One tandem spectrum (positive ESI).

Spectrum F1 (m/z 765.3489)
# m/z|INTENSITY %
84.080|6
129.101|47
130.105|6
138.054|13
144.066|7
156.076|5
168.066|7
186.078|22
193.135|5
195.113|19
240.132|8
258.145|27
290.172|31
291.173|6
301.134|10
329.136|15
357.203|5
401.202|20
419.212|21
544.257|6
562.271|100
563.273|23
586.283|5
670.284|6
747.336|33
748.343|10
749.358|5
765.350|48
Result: Neutral losses: H2O to 747.336, C8H13NO5 to 562.271. Fragments with one fitting formula: 84.080 C5H10N+. No confident formula. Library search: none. RT = 2.4 min

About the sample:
Organism or sample type: Mus musculus
Instrument: maXis
Preparation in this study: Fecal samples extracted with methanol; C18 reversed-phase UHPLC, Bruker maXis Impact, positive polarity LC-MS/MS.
Material: feces
Method: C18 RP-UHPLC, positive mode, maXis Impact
Extract: methanol
Data set: SEED Mouse Fecal
